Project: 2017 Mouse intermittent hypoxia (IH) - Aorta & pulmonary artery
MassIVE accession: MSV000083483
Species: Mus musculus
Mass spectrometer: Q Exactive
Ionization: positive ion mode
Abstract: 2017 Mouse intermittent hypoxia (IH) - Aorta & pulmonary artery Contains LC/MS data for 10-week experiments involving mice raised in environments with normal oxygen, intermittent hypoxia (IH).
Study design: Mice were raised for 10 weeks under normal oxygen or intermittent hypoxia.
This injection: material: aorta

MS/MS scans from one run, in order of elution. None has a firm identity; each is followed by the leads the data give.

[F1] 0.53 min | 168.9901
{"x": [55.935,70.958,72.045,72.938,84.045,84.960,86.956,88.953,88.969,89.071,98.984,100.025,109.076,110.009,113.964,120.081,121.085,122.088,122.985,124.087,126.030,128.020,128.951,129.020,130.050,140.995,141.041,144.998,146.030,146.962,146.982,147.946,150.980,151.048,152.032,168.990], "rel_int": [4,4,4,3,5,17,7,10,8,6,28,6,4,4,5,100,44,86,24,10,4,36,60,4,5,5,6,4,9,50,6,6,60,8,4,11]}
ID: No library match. No confident formula. Precursor loses H2O to 150.980, CH2O2 to 122.985.

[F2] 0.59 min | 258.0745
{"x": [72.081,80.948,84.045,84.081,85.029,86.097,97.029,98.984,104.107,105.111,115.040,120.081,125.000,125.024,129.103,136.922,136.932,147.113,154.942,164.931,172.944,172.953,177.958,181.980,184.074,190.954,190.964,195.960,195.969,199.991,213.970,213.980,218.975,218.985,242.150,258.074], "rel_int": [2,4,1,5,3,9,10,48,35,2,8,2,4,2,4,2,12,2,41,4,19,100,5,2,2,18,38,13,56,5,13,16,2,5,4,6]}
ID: The ion is C9H17KNO5+. This ion alone may not settle the call. Much of the strong signal is not assigned to this ion.

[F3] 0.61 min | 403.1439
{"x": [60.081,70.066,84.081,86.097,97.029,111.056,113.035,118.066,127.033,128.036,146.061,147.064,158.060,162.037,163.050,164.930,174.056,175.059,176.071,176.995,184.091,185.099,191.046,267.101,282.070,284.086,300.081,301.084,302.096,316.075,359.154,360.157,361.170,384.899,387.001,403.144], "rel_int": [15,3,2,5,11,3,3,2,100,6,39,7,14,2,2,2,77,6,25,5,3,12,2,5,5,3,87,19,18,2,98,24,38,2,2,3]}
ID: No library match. Formula candidates: C19H23N4O4S+, score 0.49. Precursor loses CO2 to 359.154. Low-mass fragments fit 60.081 C3H10N+.

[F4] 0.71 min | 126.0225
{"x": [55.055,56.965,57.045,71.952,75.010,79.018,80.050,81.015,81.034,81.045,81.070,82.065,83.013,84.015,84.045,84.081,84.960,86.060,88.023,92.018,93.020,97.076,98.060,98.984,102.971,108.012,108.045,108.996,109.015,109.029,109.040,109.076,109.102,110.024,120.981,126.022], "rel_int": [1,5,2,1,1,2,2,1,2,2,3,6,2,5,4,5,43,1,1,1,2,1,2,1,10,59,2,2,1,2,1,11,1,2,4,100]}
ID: C2H7NO3S, seen as [M+H]+; assigned to Taurine, NCCS(=O)(=O)O.

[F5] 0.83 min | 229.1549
{"x": [58.066,60.081,69.070,70.066,72.081,84.081,84.960,86.097,87.100,98.984,110.097,113.964,116.071,118.087,124.938,126.092,126.128,127.033,128.951,131.975,142.087,146.962,148.977,161.961,168.139,185.166,186.107,187.917,188.926,193.931,205.928,206.892,211.145,211.941,212.129,229.155], "rel_int": [4,4,4,21,10,21,5,100,4,3,4,6,19,3,3,3,8,5,8,5,9,5,5,4,7,6,3,6,9,6,7,6,4,7,4,76], "assignment": ["","","","C4H8N+ loss of C7H13NO3","C4H10N+ loss of C7H11NO3","C5H10N+ loss of C6H11NO3","","C5H12N+ loss of C6H9NO3","","","C7H12N+ loss of C4H9NO3","","C5H10NO2+ loss of C6H11NO","","","","C8H16N+ loss of C3H5NO3","","","","C7H12NO2+ loss of C4H9NO","","","","C10H18NO+ loss of CH3NO2","C10H21N2O+ loss of CO2","","","","","","","C11H19N2O2+ loss of H2O","","","precursor"]}
ID: Likely formula C11H20N2O3 ([M+H]+, ion C11H21N2O3+). Class: Carboxylic acids and derivatives.

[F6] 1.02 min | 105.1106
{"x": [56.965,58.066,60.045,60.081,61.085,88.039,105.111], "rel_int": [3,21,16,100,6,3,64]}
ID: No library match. No confident formula.

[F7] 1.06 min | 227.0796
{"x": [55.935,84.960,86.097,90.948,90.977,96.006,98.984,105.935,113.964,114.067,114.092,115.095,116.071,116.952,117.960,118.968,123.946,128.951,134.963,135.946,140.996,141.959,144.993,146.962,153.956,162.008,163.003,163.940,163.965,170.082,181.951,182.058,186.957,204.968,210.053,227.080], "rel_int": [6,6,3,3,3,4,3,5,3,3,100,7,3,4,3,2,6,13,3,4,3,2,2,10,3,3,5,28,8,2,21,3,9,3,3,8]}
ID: The ion is C11H12N2NaO2+. This ion alone may not settle the call.

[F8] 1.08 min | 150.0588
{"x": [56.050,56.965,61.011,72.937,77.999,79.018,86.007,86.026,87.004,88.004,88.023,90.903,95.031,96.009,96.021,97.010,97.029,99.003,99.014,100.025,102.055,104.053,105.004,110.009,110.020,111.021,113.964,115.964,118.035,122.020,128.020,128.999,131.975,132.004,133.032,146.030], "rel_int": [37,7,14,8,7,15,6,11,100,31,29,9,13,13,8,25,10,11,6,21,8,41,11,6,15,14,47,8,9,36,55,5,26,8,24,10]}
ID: The ion is C5H12NO2S+. Much of the strong signal is not assigned to this ion.

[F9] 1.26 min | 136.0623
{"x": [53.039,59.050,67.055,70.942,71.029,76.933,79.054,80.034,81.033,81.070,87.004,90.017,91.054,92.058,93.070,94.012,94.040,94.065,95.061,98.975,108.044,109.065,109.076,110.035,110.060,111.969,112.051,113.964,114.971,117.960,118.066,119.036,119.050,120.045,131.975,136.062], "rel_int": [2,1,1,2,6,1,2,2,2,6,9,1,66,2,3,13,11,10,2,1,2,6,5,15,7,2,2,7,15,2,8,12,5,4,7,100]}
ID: Ion formula probably C5H6N5+.

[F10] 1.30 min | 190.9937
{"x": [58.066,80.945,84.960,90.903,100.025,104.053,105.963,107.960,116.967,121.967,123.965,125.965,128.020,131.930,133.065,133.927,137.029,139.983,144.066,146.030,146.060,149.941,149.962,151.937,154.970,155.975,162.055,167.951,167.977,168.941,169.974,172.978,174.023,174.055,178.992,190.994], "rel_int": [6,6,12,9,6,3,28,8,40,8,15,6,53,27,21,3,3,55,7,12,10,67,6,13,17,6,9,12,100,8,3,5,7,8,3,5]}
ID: Likely inorganic or metal-containing ion.

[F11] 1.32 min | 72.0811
{"x": [53.039,55.055,56.050,56.058,57.058,58.061,72.081], "rel_int": [1,66,2,3,22,1,100], "assignment": ["","C4H7+ loss of NH3","","","","","precursor"]}
ID: Likely formula C4H9N ([M+H]+, ion C4H10N+).

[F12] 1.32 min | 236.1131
{"x": [57.034,61.029,90.977,99.044,117.055,120.081,136.932,149.962,154.933,154.942,159.065,160.069,172.943,172.953,172.978,190.954,190.963,190.989,195.959,195.969,213.942,213.970,213.980], "rel_int": [9,2,4,1,5,5,3,1,3,8,100,8,6,27,6,7,10,2,5,10,3,3,2], "assignment": ["C3H5O+ loss of C6H13NO5","","","","C5H9O3+ loss of C4H9NO3","","","","","","C7H11O4+ loss of C2H7NO2","","","","","","","","","","","",""]}
ID: Likely triacetin, CC(=O)OCC(COC(C)=O)OC(C)=O (C9H14O6, [M+NH4]+).
Possible structures for C9H14O6 [M+NH4]+ (probability): triacetin, CC(=O)OCC(COC(C)=O)OC(C)=O: 72% | 1,1-diacetyloxypropan-2-yl acetate, CC(=O)OC(C)C(OC(C)=O)OC(C)=O: 5% | (5-acetyloxy-1,4-dioxan-2-yl)methyl acetate, CC(=O)OCC1COC(OC(C)=O)CO1: 3% | 3,3-diacetyloxypropyl acetate, CC(=O)OCCC(OC(C)=O)OC(C)=O: 3% | not listed: 17%

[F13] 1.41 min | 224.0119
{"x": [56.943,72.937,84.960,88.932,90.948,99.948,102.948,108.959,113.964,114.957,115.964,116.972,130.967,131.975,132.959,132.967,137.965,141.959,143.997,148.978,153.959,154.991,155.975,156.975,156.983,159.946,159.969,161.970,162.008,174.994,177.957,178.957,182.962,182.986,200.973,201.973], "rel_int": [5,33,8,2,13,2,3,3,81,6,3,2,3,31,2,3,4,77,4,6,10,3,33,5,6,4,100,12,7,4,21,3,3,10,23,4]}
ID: Likely inorganic or metal-containing ion.

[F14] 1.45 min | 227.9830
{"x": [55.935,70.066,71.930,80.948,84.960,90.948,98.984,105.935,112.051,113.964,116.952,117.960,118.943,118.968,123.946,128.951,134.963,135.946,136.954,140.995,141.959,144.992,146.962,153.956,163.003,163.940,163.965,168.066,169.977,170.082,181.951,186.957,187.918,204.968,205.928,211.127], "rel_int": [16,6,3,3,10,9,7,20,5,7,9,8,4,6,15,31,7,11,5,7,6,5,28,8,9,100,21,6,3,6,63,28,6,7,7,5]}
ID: Likely inorganic or metal-containing ion.

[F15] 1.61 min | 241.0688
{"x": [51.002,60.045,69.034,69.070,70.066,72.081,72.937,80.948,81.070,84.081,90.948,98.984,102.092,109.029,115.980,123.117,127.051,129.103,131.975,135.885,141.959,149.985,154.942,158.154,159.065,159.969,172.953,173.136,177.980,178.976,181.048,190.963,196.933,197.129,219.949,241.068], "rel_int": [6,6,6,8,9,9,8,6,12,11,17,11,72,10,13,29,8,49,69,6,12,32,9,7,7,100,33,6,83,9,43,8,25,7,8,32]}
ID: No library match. No confident formula. Precursor loses C2H4O2 to 181.048. Low-mass fragments fit 81.070 C6H9+, 70.066 C4H8N+, 69.070 C5H9+, 69.034 C4H5O+, 60.045 C2H6NO+.

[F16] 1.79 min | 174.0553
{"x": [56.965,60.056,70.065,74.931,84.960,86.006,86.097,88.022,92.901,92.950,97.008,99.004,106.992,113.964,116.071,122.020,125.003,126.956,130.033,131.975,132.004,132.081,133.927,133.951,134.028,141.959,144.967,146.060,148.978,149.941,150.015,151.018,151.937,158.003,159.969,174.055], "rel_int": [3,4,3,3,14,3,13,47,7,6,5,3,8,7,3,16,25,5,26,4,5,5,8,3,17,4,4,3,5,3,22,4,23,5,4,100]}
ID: Ion formula probably C10H8NO2+. The call may need more than this one scan. Much of the strong signal is not assigned to this ion.
